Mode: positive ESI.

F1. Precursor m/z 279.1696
82.0681 : 7, 84.0802 : 6 [C5H10N+], 92.0507 : 16, 93.0439 : 7 [C5H5N2+], 100.0750 : 8 [C5H10NO+], 103.0538 : 41 [C8H7+], 104.0579 : 5, 105.0600 : 5, 107.0585 : 6, 108.0410 : 30,
110.0709 : 32, 113.0711 : 6 [C5H9N2O+], 117.0565 : 6, 119.0685 : 6, 120.0815 : 100 [C8H10N+], 120.1382 : 8, 121.0796 : 11, 122.0911 : 5, 124.0943 : 9, 125.9656 : 6,
141.0994 : 6, 147.1110 : 6, 149.0349 : 8 [C7H5N2O2+], 153.1539 : 6, 156.0120 : 19, 156.1023 : 8 [C8H14NO2+], 164.0222 : 6, 165.0119 : 7, 166.0608 : 7, 180.1197 : 7,
186.0317 : 5, 196.0845 : 6, 198.0886 : 6, 205.0394 : 7, 213.1148 : 6, 275.2132 : 5
Assignment: C15H23N2O3+; most likely C15H22N2O3 as [M+H]+. No structure assigned. (p = 0.89). Retention time: 163 s.

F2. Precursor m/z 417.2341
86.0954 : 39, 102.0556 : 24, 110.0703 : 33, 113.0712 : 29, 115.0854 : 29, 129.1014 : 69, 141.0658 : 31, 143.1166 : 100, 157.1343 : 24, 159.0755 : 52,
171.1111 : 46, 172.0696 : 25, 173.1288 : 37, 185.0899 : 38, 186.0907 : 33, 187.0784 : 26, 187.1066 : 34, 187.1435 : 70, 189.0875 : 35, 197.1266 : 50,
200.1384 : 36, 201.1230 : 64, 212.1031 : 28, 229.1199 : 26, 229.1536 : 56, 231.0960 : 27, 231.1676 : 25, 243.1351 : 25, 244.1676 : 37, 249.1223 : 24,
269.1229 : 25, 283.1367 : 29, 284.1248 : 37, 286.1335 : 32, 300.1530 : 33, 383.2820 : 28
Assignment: Small ions: 159.0755 C6H11N2O3+, 141.0658 C6H9N2O2+, 113.0712 C5H9N2O+. Formula: undetermined. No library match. Retention time: 171 s.

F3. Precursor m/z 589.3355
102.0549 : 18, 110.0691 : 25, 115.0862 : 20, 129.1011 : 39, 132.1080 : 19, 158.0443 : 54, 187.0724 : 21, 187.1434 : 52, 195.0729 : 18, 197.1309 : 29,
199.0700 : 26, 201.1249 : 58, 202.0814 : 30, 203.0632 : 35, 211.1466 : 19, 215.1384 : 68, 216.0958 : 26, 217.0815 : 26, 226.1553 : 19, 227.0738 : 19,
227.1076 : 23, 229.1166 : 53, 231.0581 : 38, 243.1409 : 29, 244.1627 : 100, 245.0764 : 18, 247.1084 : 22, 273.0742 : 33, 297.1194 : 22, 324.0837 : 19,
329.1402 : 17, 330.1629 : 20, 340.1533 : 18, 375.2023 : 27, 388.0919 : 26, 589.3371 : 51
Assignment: Small ions: 115.0862 C5H11N2O+, 102.0549 C4H8NO2+. Formula: undetermined. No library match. Retention time: 172 s.

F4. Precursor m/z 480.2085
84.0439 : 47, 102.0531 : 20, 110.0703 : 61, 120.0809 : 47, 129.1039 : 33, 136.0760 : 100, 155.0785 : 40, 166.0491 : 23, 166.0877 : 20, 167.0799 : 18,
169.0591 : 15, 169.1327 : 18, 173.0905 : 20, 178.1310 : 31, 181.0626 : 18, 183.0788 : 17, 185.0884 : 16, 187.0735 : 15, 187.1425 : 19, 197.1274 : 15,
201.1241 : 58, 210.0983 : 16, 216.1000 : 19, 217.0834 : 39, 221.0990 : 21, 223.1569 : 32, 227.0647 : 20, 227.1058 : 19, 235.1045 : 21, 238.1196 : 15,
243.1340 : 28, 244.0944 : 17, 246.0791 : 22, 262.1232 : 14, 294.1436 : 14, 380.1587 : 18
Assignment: Small ions: 136.0760 C8H10NO+, 120.0809 C8H10N+, 84.0439 C4H6NO+. Often a marker: 136.0760 (tyrosine immonium), 120.0809 (phenylalanine immonium), 84.0439 (glutamate or glutamine fragment); isomers are possible. Formula: undetermined. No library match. Retention time: 175 s.

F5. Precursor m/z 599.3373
86.0972 : 12 [C5H12N+], 110.0715 : 24 [C5H8N3+], 120.0797 : 17 [C8H10N+], 127.0866 : 11 [C6H11N2O+], 129.1008 : 21, 132.1027 : 14, 136.0734 : 21, 155.0806 : 33 [C7H11N2O2+], 171.1122 : 15 [C8H15N2O2+], 183.1506 : 11,
187.0703 : 9 [C7H11N2O4+], 187.1414 : 11, 197.1252 : 18, 201.1214 : 15, 209.0972 : 11, 211.1449 : 15, 212.1453 : 11, 215.1434 : 10 [C15H19O+], 227.1009 : 16 [C8H13N5O3+•], 228.1352 : 14,
229.1550 : 22 [C11H21N2O3+], 242.1515 : 19, 256.1256 : 24, 258.1075 : 9 [C10H16N3O5+], 268.1649 : 18 [C13H22N3O3+], 283.1462 : 11, 284.1238 : 100 [C12H18N3O5+], 340.1432 : 9, 369.2172 : 17, 397.2072 : 56 [C18H29N4O6+],
398.2105 : 26, 420.2165 : 9, 486.2580 : 36 [C26H36N3O6+], 487.2614 : 17, 510.2918 : 13 [C24H40N5O7+], 599.3371 : 50 [C27H47N6O9+ precursor]
Assignment: C27H47N6O9+; most likely C27H46N6O9 as [M+H]+. No structure assigned. (p = 0.76). Retention time: 176 s.

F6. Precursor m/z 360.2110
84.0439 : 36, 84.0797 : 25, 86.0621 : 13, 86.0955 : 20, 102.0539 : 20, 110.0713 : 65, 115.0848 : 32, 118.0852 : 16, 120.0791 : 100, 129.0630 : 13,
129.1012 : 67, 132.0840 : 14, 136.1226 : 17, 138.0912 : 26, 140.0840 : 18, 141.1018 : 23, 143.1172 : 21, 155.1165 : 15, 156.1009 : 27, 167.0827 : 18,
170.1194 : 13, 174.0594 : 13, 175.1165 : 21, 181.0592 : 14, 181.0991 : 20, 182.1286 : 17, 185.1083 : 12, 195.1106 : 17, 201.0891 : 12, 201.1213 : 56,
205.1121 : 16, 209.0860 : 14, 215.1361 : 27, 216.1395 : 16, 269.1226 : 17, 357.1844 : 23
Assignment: Small ions: 141.1018 C7H13N2O+, 138.0912 C8H12NO+, 110.0713 C5H8N3+, 84.0439 C4H6NO+. Often a marker: 110.0713 (histidine immonium), 84.0439 (glutamate or glutamine fragment); isomers are possible. Formula: undetermined. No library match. Retention time: 177 s.

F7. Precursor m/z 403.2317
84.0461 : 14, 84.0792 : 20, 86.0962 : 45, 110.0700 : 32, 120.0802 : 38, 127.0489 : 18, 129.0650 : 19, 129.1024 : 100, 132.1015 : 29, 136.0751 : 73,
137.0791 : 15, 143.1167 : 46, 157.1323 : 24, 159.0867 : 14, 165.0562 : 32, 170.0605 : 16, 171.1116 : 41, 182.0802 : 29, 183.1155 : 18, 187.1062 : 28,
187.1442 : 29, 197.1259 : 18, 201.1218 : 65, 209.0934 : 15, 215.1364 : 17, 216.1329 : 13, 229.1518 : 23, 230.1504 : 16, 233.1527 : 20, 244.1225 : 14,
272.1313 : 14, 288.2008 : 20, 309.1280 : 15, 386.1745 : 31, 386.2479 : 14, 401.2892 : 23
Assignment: Small ions: 136.0751 C8H10NO+, 132.1015 C6H14NO2+, 129.1024 C6H13N2O+, 129.0650 C5H9N2O2+, 120.0802 C8H10N+, 86.0962 C5H12N+. Often a marker: 136.0751 (tyrosine immonium), 120.0802 (phenylalanine immonium), 86.0962 (leucine or isoleucine immonium); isomers are possible. Formula: undetermined. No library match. Retention time: 179 s.

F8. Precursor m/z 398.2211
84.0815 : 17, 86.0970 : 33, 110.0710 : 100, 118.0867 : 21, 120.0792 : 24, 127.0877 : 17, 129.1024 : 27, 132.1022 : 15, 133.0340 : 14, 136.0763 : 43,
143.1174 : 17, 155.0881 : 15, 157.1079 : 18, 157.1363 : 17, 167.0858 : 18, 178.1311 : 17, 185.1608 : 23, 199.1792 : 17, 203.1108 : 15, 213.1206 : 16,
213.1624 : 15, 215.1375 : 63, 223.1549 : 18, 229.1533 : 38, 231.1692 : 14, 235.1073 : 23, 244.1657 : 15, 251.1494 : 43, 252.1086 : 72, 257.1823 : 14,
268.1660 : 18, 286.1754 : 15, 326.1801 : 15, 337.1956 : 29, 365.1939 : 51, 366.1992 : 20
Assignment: Small ions: 167.0858 C13H11+, 157.1079 C6H13N4O+, 143.1174 C7H15N2O+, 132.1022 C6H14NO2+, 129.1024 C6H13N2O+, 110.0710 C5H8N3+. Often a marker: 110.0710 (histidine immonium); isomers are possible. Formula: undetermined. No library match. Retention time: 199 s.

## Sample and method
Organism or sample type: Homo sapiens
MS platform: maXis
Clinical group: cystic fibrosis
Extract: ethyl acetate and methanol
Method: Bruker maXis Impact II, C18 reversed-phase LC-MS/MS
Material: sputum
Dataset: Longitudinal CF Sputum Samples
